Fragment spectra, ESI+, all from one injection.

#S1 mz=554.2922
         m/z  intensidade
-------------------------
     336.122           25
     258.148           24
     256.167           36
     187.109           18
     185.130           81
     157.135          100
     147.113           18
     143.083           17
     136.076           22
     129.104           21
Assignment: Formula: undetermined. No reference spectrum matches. Eluted at 147 s.

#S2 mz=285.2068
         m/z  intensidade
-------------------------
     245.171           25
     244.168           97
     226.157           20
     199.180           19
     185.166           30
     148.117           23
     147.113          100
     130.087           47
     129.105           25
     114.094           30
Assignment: Formula: undetermined. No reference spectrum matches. Eluted at 147 s.

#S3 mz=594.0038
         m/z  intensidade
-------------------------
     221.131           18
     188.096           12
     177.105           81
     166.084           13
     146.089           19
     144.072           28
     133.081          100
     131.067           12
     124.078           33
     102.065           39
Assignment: Small ions: 102.065 C3H8N3O+. Formula: undetermined. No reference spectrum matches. Eluted at 181 s.

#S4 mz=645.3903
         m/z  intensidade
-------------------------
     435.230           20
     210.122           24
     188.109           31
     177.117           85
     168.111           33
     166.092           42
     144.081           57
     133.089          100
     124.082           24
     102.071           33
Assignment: Small ions: 144.081 C10H10N+. Formula: undetermined. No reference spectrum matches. Eluted at 184 s.

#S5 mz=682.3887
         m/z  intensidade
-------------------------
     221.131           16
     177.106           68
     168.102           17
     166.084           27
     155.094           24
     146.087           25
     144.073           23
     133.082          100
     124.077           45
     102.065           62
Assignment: Small ions: 124.077 C7H10NO+, 102.065 C3H8N3O+. Formula: undetermined. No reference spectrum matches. Eluted at 185 s.

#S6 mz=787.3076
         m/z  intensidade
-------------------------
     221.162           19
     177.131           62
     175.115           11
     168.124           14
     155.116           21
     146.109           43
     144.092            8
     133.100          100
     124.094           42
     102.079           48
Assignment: Formula: undetermined. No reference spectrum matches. Eluted at 198 s.

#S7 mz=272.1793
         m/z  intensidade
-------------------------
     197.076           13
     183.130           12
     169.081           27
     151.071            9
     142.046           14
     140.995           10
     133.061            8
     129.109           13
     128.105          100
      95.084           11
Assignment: Formula: undetermined. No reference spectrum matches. Eluted at 213 s.

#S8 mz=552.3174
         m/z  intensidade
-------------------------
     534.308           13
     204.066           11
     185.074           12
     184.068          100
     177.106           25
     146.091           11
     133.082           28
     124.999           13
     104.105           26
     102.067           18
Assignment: Losses from the precursor: H2O to 534.308. Small ions: 146.091 C5H12N3O2+. Formula: undetermined. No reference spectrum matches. Eluted at 214 s.

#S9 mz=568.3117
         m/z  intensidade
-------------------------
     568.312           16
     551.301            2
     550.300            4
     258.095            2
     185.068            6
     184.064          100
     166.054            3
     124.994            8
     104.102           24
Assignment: Formula candidates: C26H50NO10S+ 0.16. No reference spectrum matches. Eluted at 344 s.

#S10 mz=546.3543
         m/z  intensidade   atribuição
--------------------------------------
     546.351           13 C28H53NO7P+ precursor
     528.340            5
     485.260            9
     340.295            8
     339.289           18  C21H39O3+
     185.078            4
     184.073          100 C5H15NO4P+
     146.981           15
     125.001            7   C2H6O4P+
     104.108           10   C5H14NO+
Assignment: Likely formula C28H52NO7P ([M+H]+, ion C28H53NO7P+). Likely class: Glycerophospholipids. Confidence 0.95. Eluted at 363 s.

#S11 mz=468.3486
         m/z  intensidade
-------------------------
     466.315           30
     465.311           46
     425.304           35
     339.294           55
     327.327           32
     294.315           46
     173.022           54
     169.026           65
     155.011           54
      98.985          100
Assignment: Formula: undetermined. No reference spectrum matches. Eluted at 415 s.

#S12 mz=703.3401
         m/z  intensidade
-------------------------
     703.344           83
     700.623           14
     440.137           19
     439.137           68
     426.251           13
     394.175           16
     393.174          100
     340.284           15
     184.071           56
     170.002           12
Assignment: Formula: undetermined. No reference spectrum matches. Eluted at 629 s.

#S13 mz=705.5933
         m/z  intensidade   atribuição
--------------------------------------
     523.527            7    C38H67+
     522.529           12
     381.292            4
     339.292            6
     313.273           11  C19H37O3+
     284.292            4
     215.091            4
     185.078           15
     184.074          100
     125.003            4
Assignment: Likely formula C39H81N2O6P ([M+H]+, ion C39H82N2O6P+). Likely class: Sphingolipids. Confidence 0.76. Eluted at 697 s.

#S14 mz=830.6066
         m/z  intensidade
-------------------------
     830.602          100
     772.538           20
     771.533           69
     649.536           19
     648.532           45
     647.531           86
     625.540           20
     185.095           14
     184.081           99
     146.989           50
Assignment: Losses from the precursor: C3H9N to 771.533. Formula: undetermined. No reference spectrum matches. Eluted at 742 s.

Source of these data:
Source: Homo sapiens
Acquired on: maXis
Preparation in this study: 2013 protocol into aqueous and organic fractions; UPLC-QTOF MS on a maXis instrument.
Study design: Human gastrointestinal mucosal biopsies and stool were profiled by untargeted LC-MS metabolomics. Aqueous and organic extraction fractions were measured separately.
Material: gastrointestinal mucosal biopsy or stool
Method: organic extract, maXis
Data set: Human dataset
Accession: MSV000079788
